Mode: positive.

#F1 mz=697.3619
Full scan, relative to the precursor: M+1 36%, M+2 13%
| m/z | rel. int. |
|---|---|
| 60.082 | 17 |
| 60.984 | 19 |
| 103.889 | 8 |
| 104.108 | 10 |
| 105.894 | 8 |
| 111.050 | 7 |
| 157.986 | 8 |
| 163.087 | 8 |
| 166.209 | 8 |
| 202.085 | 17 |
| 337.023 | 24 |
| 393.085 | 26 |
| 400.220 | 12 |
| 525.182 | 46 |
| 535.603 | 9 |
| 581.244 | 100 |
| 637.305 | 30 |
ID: Small ions: 104.108 C5H14NO+, 60.082 C3H10N+. No formula scored well. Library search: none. tR 3.3 min.

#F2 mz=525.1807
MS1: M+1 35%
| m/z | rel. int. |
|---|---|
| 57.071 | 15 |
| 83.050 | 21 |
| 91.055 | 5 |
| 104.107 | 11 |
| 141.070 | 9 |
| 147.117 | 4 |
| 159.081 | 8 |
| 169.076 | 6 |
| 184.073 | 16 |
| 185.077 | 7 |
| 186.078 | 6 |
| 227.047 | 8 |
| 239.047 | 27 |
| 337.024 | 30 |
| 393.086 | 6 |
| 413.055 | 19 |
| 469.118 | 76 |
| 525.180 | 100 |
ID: Ion C25H35O8P2+, likely [M+H]+ of C25H34O8P2; structure open. tR 3.4 min.
Chance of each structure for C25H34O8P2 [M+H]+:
  CC(C)(C)c1ccc(OP2(=O)OCC3(CO2)COP(=O)(Oc2ccc(C(C)(C)C)cc2)OC3)cc1 (in silico) 9%
  CC(C)(C)c1ccccc1OP1(=O)OCC2(CO1)COP(=O)(Oc1ccccc1C(C)(C)C)OC2 (in silico) 4%
  none of these 87%
Fragment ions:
  57.071 C4H9+
  83.050 C5H7O+
  91.055 C7H7+
  141.070 C11H9+
  147.117 C11H15+
  159.081 C11H11O+
  184.073 C9H12O4+•
  227.047 C10H12O4P+
  239.047 C11H12O4P+
  337.024 C11H15O8P2+
  393.086 C15H23O8P2+
  413.055 C17H19O8P2+
  469.118 C21H27O8P2+ (loss of C4H8)
  525.180 C25H35O8P2+ (precursor)

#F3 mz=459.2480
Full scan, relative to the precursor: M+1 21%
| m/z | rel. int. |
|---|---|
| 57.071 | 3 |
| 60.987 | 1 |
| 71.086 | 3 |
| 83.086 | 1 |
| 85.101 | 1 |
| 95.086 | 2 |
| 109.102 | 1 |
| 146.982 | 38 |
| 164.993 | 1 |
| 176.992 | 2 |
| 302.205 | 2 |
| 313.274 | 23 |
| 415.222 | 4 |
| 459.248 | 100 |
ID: Ion formula probably C21H41NaO7P+. Likely class: Glycerophospholipids. tR 3.4 min.
Chance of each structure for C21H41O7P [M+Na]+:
  CCCCCCCCCCCCCCCC(=O)OCC(O)COP1(=O)OCCO1 (in silico) 12%
  none of these 88%
Fragment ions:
  57.071 C4H9+
  71.086 C5H11+
  95.086 C7H11+
  146.982 C2H5NaO4P+
  176.992 C3H7NaO5P+
  313.274 C19H37O3+
  415.222 C19H37NaO6P+ (loss of C2H4O)
  459.248 C21H41NaO7P+ (precursor)

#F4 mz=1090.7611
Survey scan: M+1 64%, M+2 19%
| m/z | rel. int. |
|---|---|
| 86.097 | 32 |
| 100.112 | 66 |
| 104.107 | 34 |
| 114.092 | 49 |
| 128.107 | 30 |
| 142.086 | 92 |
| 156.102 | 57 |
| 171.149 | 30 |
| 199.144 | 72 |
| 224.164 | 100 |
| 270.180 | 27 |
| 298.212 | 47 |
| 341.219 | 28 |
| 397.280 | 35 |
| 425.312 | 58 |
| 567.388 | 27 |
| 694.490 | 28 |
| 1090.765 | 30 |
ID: Ion C55H100N11O11+, likely [M+H]+ of C55H99N11O11; structure open. tR 3.3 min.
Chance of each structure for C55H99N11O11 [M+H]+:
  CCC1NC(=O)CN(C)C(=O)C(C(C)C)N(C)C(=O)C(CC(C)C)N(C)C(=O)C(CC(C)C)N(C)C(=O)C(C)NC(=O)C(C)NC(=O)C(CC(C)C)N(C)C(=O)C(C(C)C)NC(=O)C(CC(C)C)N(C)C(=O)CN(C)C1=O 17%
  none of these 83%
Fragment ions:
  86.097 C5H12N+
  100.112 C6H14N+
  104.107 C5H14NO+
  114.092 C6H12NO+
  128.107 C7H14NO+
  142.086 C7H12NO2+
  156.102 C8H14NO2+
  171.149 C9H19N2O+
  199.144 C10H19N2O2+
  270.180 C9H20N9O+
  298.212 C11H24N9O+
  1090.765 C55H100N11O11+ (precursor)

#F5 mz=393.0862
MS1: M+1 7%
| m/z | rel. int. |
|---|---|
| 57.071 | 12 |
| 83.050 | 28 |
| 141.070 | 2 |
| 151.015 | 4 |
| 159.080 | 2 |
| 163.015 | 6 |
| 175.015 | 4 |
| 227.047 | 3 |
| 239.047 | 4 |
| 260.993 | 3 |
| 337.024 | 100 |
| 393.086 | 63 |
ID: Precursor loses C4H8 to 337.024. Small ions: 83.050 C5H7O+, 57.071 C4H9+. No formula scored well. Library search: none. tR 3.5 min.

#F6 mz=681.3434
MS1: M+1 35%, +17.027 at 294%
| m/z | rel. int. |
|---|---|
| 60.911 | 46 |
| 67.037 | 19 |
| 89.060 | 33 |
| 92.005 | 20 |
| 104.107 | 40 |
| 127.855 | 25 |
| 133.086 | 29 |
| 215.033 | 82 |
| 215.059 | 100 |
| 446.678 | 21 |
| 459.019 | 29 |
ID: Small ions: 133.086 C6H13O3+, 104.107 C5H14NO+, 89.060 C4H9O2+. No formula scored well. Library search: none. tR 3.4 min.

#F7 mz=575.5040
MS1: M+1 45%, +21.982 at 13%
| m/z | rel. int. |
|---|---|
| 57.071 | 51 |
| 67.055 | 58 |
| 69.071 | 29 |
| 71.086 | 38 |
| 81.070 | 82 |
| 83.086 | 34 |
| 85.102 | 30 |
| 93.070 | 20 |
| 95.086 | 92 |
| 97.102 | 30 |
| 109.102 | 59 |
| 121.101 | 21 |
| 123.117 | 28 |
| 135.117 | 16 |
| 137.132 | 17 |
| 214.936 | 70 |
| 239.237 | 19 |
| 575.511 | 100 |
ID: Small ions: 137.132 C10H17+, 135.117 C10H15+, 123.117 C9H15+, 121.101 C9H13+, 109.102 C8H13+, 97.102 C7H13+, 95.086 C7H11+, 93.070 C7H9+, 85.102 C6H13+, 83.086 C6H11+, 81.070 C6H9+, 71.086 C5H11+, 69.071 C5H9+, 67.055 C5H7+, 57.071 C4H9+. No formula scored well. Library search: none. tR 3.1 min.

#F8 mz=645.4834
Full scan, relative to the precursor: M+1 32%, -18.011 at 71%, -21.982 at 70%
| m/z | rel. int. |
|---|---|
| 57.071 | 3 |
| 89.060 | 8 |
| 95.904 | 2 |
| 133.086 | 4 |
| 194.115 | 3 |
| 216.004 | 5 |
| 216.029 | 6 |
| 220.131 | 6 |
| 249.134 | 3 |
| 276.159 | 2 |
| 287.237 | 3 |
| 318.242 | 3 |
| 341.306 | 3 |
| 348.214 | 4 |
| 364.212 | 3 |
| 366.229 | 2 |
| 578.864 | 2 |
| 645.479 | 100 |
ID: Small ions: 89.060 C4H9O2+, 57.071 C4H9+. No formula scored well. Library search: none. tR 2.8 min.

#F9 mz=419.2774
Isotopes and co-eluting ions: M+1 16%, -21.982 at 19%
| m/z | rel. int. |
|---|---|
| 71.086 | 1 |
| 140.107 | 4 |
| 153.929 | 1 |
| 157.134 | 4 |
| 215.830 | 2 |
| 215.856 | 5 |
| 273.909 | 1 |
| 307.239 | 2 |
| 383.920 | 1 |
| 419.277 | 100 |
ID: Small ions: 157.134 C8H17N2O+, 71.086 C5H11+. No formula scored well. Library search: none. tR 2.9 min.

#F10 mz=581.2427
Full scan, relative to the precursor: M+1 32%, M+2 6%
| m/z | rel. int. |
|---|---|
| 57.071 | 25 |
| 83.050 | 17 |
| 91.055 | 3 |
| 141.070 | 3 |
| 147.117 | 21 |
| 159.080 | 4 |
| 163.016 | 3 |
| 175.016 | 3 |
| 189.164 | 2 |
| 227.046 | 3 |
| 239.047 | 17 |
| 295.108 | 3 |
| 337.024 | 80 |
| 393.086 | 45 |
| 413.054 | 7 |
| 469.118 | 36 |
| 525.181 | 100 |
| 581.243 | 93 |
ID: Precursor loses C4H8 to 525.181. Small ions: 147.117 C11H15+, 83.050 C5H7O+, 57.071 C4H9+. No formula scored well. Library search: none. tR 3.5 min.

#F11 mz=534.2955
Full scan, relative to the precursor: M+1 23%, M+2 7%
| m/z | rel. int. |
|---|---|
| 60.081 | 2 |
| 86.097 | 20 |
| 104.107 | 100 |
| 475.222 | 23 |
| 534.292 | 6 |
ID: Likely the lipid LPC 16:0 (C24H50NO7P, [M+K]+). tR 3.4 min.
Fragment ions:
  86.097 C5H12N+
  104.107 C5H14NO+
  475.222 C21H41KO7P+ (loss of C3H9N)
  534.292 C24H50KNO7P+ (precursor)

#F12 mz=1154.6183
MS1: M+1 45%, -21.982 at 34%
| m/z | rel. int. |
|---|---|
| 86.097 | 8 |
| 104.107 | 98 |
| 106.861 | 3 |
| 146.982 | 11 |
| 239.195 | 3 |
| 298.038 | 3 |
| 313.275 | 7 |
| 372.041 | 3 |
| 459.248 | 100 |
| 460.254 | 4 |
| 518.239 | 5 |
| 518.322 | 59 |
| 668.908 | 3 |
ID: Small ions: 104.107 C5H14NO+, 86.097 C5H12N+. No formula scored well. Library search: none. tR 3.3 min.

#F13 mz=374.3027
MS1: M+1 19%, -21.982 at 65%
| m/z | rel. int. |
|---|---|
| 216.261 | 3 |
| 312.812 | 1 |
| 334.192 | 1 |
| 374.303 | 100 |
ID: Ion formula C22H41NNaO2+; adduct and structure open. This ion alone may not settle the call. tR 3.4 min.

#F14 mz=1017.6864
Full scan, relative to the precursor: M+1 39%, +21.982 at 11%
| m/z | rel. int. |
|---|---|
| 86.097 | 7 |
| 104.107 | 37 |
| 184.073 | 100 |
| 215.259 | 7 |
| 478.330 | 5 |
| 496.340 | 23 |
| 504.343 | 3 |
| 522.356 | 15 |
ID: Small ions: 104.107 C5H14NO+, 86.097 C5H12N+. No formula scored well. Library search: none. tR 3.3 min.

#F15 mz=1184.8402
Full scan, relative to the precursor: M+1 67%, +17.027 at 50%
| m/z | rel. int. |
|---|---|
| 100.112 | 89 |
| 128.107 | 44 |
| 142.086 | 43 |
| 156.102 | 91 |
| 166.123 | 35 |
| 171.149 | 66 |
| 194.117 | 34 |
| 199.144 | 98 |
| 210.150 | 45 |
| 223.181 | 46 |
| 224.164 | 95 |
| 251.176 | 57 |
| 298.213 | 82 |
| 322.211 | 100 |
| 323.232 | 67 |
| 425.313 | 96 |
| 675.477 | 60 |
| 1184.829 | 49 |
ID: [M+H]+ of C62H109N11O11; a weak lead is CC=CCC(C)C=C1C(=O)NC(CC)C(=O)N(C)CC(=O)N(C)C(CC(C)C)C(=O)NC(C(C)C)C(=O)N(C)C(CC(C)C)C(=O)NC(C)C(=O)NC(C)C(=O)N(C)C(CC(C)C)C(=O)N(C)C(CC(C)C)C(=O)N(C)C(C(C)C)C(=O)N1C or something close to it. tR 3.1 min.
Chance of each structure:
  CC=CCC(C)C=C1C(=O)NC(CC)C(=O)N(C)CC(=O)N(C)C(CC(C)C)C(=O)NC(C(C)C)C(=O)N(C)C(CC(C)C)C(=O)NC(C)C(=O)NC(C)C(=O)N(C)C(CC(C)C)C(=O)N(C)C(CC(C)C)C(=O)N(C)C(C(C)C)C(=O)N1C as [M+H]+ 21%
  CC=CCC(C)C1CC(C)C2C(=O)N(C)C1C(=O)NC(CC)C(=O)N(C)CC(=O)N(C)C(CC(C)C)C(=O)NC(C(C)C)C(=O)N(C)C(CC(C)C)C(=O)NC(C)C(=O)NC(C)C(=O)N(C)C(CC(C)C)C(=O)N(C)C(CC(C)C)C(=O)N2C as [M+H]+ 5%
  Isocyclosporin A, CC=CCC(C)C1OC(=O)C(C(C)C)N(C)C(=O)C(CC(C)C)N(C)C(=O)C(CC(C)C)N(C)C(=O)C(C)NC(=O)C(C)NC(=O)C(CC(C)C)N(C)C(=O)C(C(C)C)NC(=O)C(CC(C)C)N(C)C(=O)CN(C)C(=O)C(CC)NC(=O)C1NC as [M+H-H2O]+ 3%
  none of these 71%
Fragment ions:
  100.112 C6H14N+
  128.107 C7H14NO+
  142.086 C7H12NO2+
  156.102 C8H14NO2+
  166.123 C10H16NO+
  171.149 C9H19N2O+
  199.144 C10H19N2O2+
  210.150 C12H20NO2+
  223.181 C13H23N2O+
  224.164 C13H22NO2+
  251.176 C14H23N2O2+
  298.213 C15H28N3O3+
  322.211 C13H24N9O+
  323.232 C14H27N8O+
  1184.829 C62H110N11O11+ (precursor)

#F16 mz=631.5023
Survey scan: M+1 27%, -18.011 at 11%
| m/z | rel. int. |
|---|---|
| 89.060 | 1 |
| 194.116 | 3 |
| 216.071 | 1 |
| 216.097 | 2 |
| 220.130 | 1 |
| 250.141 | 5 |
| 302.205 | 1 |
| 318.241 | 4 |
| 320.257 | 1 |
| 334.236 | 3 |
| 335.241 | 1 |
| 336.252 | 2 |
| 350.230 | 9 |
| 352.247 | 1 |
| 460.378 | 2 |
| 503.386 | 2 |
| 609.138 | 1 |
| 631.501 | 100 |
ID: Ion formula probably C36H68N2NaO5+. tR 3.5 min.
Fragment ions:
  194.116 C9H17NNaO2+
  250.141 C12H21NNaO3+
  318.241 C18H33NNaO2+
  320.257 C18H35NNaO2+
  334.236 C18H33NNaO3+
  336.252 C18H35NNaO3+
  350.230 C18H33NNaO4+
  352.247 C18H35NNaO4+
  460.378 C27H51NNaO3+
  631.501 C36H68N2NaO5+ (precursor)

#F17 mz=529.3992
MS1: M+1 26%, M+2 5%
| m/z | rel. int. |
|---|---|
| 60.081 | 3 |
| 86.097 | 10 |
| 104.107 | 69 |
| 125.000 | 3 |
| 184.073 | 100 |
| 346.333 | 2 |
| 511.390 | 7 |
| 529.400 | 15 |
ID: Ranked ion formulas (unconfirmed): C32H53N2O4+ (score 0.63, explains 84%); C25H58N2O7P+ (score 0.35, explains 94%). Top candidate: [M+H]+ of C32H52N2O4. If C32H53N2O4+: main product ions: 511.390 C32H51N2O3+, 104.107 C5H14NO+, 86.097 C5H12N+. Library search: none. tR 3.4 min.

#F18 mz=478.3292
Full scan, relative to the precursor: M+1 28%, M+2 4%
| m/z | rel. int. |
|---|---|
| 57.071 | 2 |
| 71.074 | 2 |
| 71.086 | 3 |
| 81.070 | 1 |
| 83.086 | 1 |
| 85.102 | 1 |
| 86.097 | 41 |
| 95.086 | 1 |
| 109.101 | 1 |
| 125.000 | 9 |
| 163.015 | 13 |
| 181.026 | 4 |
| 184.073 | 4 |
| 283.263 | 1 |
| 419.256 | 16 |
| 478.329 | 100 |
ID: Likely the lipid LPC 16:0 (C24H50NO7P, [M+H-H2O]+). tR 3.3 min.
Fragment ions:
  57.071 C4H9+
  71.086 C5H11+
  86.097 C5H12N+
  125.000 C2H6O4P+
  163.015 C5H8O4P+
  181.026 C5H10O5P+
  184.073 C5H15NO4P+
  419.256 C21H40O6P+ (loss of C3H9N)
  478.329 C24H49NO6P+ (precursor)

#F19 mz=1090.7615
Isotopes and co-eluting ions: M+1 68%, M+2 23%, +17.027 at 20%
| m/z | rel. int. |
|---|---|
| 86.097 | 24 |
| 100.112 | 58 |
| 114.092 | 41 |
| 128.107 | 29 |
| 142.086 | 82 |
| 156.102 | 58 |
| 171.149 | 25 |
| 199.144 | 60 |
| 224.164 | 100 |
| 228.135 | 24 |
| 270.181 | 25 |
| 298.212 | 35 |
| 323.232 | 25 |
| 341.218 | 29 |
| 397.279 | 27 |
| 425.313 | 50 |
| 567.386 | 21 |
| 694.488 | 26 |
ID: Ion C55H100N11O11+, likely [M+H]+ of C55H99N11O11; structure open. tR 2.8 min.
Chance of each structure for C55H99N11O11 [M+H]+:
  CCC1NC(=O)CN(C)C(=O)C(C(C)C)N(C)C(=O)C(CC(C)C)N(C)C(=O)C(CC(C)C)N(C)C(=O)C(C)NC(=O)C(C)NC(=O)C(CC(C)C)N(C)C(=O)C(C(C)C)NC(=O)C(CC(C)C)N(C)C(=O)CN(C)C1=O 17%
  none of these 83%
Fragment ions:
  86.097 C5H12N+
  100.112 C6H14N+
  114.092 C6H12NO+
  128.107 C7H14NO+
  142.086 C7H12NO2+
  156.102 C8H14NO2+
  171.149 C9H19N2O+
  199.144 C10H19N2O2+
  224.164 C13H22NO2+
  228.135 C10H18N3O3+
  323.232 C14H27N8O+

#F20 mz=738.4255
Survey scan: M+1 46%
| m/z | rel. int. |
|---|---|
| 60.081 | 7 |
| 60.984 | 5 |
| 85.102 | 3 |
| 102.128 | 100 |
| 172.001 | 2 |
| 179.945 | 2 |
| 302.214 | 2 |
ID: Small ions: 102.128 C6H16N+, 60.081 C3H10N+. No formula scored well. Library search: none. tR 3.3 min.

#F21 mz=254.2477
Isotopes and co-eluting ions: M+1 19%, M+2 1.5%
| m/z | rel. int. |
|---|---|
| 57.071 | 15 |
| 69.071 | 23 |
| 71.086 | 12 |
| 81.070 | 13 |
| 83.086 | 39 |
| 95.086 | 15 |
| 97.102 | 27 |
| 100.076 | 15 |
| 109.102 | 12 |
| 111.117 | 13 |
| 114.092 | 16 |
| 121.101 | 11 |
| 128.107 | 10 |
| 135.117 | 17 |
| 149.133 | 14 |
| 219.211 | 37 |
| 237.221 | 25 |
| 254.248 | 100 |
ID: Ion C16H32NO+, likely [M+H]+ of C16H31NO; structure open. Likely class: Fatty Acyls. tR 3.4 min.
Fragment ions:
  57.071 C4H9+
  69.071 C5H9+
  71.086 C5H11+
  81.070 C6H9+
  83.086 C6H11+
  95.086 C7H11+
  97.102 C7H13+
  100.076 C5H10NO+
  109.102 C8H13+
  111.117 C8H15+
  114.092 C6H12NO+
  121.101 C9H13+
  128.107 C7H14NO+
  135.117 C10H15+
  219.211 C16H27+ (loss of H2O + NH3)
  237.221 C16H29O+ (loss of NH3)
  254.248 C16H32NO+ (precursor)

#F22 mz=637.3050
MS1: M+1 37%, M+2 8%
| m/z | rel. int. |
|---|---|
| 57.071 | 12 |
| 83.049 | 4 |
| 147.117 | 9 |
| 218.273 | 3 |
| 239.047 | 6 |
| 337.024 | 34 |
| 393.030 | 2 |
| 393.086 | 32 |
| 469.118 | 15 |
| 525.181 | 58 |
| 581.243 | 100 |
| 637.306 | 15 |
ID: Ion formula probably C33H51O8P2+. Likely class: Organic phosphoric acids and derivatives. tR 3.5 min.
Fragment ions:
  57.071 C4H9+
  147.117 C11H15+
  239.047 C11H12O4P+
  337.024 C11H15O8P2+
  393.086 C15H23O8P2+
  469.118 C21H27O8P2+
  525.181 C25H35O8P2+
  581.243 C29H43O8P2+ (loss of C4H8)
  637.306 C33H51O8P2+ (precursor)

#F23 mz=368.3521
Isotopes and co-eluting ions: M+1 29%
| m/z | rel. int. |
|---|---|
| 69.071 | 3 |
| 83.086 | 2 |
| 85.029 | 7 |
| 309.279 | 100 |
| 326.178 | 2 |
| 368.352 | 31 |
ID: Tentatively the lipid FA 18:1 ester of choline (C23H46NO2, [M]+). tR 3.3 min.
Fragment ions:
  85.029 C4H5O2+
  309.279 C20H37O2+ (loss of C3H9N)
  368.352 C23H46NO2+ (precursor)

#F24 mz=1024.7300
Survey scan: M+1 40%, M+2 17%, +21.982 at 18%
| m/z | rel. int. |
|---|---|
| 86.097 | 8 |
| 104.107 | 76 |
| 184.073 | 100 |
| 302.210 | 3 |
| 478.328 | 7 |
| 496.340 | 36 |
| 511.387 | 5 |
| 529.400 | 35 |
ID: Small ions: 104.107 C5H14NO+, 86.097 C5H12N+. No formula scored well. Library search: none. tR 3.3 min.

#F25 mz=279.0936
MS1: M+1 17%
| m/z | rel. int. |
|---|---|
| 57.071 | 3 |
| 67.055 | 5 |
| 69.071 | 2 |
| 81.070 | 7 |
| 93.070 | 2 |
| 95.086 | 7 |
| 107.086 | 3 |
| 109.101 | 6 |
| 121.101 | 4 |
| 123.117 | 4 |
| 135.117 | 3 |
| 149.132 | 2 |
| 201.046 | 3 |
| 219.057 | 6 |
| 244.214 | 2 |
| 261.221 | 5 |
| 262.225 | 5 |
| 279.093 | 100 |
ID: Ion formula C18H16OP+; adduct and structure open. tR 3.0 min.

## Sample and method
Species: Mus musculus
Instrument: Thermo Q Exactive HF-X Orbitrap
Study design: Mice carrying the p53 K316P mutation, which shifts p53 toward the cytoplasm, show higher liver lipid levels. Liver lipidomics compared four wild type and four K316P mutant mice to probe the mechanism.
This injection: genotype: wild type; material: liver; method: reversed phase C18 lipidomics, positive/negative switching; extract: water/methanol/MTBE liquid-liquid partition; strain: C57BL/6J
Data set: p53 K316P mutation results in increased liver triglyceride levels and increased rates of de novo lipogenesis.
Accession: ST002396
